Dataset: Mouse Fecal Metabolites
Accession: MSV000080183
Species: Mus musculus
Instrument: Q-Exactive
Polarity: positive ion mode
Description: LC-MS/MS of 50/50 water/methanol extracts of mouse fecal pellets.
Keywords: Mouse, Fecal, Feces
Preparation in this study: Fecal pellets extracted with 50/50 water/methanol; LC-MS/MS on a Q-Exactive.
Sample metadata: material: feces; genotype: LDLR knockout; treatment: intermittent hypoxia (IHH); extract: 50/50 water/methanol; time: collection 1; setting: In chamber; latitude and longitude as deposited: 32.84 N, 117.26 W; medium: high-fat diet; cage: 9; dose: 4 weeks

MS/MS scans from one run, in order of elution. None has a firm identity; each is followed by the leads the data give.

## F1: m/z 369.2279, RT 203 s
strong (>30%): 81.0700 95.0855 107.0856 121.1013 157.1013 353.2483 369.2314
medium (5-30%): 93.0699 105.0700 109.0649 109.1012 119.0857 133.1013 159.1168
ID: Small ions: 159.1168 C12H15+, 157.1013 C12H13+, 133.1013 C10H13+, 119.0857 C9H11+, 109.1012 C8H13+, 107.0856 C8H11+, 105.0700 C8H9+, 95.0855 C7H11+, 93.0699 C7H9+, 81.0700 C6H9+.

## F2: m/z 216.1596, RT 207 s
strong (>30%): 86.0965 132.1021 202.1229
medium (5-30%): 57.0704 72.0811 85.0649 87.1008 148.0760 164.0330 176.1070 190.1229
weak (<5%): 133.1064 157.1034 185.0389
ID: C11H22NO3+; most likely C11H21NO3 as [M+H]+. No structure assigned. Class: Carboxylic acids and derivatives. A better scan would help confirm this. Estimated probability 0.93.
Fragment ions: 57.0704 = C4H9+ | 72.0811 = C4H10N+ | 85.0649 = C5H9O+ | 86.0965 = C5H12N+ | 132.1021 = C6H14NO2+ loss of C5H8O

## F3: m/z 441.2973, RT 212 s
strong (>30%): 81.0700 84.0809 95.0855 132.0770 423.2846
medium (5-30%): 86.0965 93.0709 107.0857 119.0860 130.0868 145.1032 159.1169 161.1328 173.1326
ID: Small ions: 173.1326 C13H17+, 161.1328 C12H17+, 159.1169 C12H15+, 119.0860 C9H11+, 107.0857 C8H11+, 95.0855 C7H11+, 93.0709 C7H9+, 86.0965 C5H12N+, 84.0809 C5H10N+, 81.0700 C6H9+. Commonly read as 86.0965 (leucine or isoleucine immonium), 84.0809 (lysine or pipecolate immonium), though other structures fit. Ranked ion formulas (unconfirmed): C23H41N2O6+, score 0.43.

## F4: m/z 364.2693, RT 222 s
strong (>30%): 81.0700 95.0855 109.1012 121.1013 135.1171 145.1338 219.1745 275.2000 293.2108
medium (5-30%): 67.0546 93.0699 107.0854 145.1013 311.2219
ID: Ion formula probably C18H38NO6+. Estimated probability 0.58.
Fragment ions: 67.0546 = C5H7+ | 81.0700 = C6H9+ | 93.0699 = C7H9+ | 95.0855 = C7H11+ | 107.0854 = C8H11+ | 109.1012 = C8H13+ | 135.1171 = C10H15+ | 145.1013 = C11H13+ | 219.1745 = C15H23O+ | 275.2000 = C18H27O2+ loss of H11NO4 | 293.2108 = C18H29O3+ loss of H9NO3 | 311.2219 = C18H31O4+ loss of 2 H2O + NH3
Chance of each structure for C18H34O6 [M+NH4]+: Phloionic acid, O=C(O)CCCCCCCC(O)C(O)CCCCCCCC(=O)O, p=43% | not listed, p=57%

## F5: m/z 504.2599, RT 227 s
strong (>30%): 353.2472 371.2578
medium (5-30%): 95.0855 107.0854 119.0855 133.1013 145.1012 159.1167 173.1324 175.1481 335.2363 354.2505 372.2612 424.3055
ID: The ion is C24H42NO8S+.

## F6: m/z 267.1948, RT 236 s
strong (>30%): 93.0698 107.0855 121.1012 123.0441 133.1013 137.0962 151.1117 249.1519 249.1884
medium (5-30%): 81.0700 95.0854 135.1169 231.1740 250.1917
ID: The ion is C16H27O3+. Estimated probability 0.99.
Fragment ions: 81.0700 = C6H9+ | 93.0698 = C7H9+ | 95.0854 = C7H11+ | 107.0855 = C8H11+ | 123.0441 = C7H7O2+ | 133.1013 = C10H13+ | 135.1169 = C10H15+ | 137.0962 = C9H13O+ | 151.1117 = C10H15O+ | 231.1740 = C16H23O+ loss of 2 H2O

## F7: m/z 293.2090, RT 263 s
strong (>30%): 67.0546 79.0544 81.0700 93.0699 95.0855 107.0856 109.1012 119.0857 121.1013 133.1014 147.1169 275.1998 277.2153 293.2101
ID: The ion is C18H29O3+. Class: Fatty Acyls. A better scan would help confirm this. Estimated probability 0.97.
Fragment ions: 67.0546 = C5H7+ | 79.0544 = C6H7+ | 81.0700 = C6H9+ | 93.0699 = C7H9+ | 95.0855 = C7H11+ | 107.0856 = C8H11+ | 109.1012 = C8H13+ | 119.0857 = C9H11+ | 133.1014 = C10H13+ | 147.1169 = C11H15+ | 275.1998 = C18H27O2+ loss of H2O | 293.2101 = C18H29O3+ (precursor)

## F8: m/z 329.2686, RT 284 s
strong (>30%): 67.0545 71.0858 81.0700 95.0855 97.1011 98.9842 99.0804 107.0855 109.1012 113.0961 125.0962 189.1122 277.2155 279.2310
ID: A weak lead: FA 18:1;O2 methyl ester, C19H36O4, [M+H]+. Estimated probability 0.56.
Fragment ions: 67.0545 = C5H7+ | 71.0858 = C5H11+ | 81.0700 = C6H9+ | 95.0855 = C7H11+ | 97.1011 = C7H13+ | 99.0804 = C6H11O+ | 107.0855 = C8H11+ | 109.1012 = C8H13+ | 113.0961 = C7H13O+ | 125.0962 = C8H13O+ | 189.1122 = C9H17O4+ | 277.2155 = C18H29O2+ loss of CH8O2 | 279.2310 = C18H31O2+ loss of CH6O2
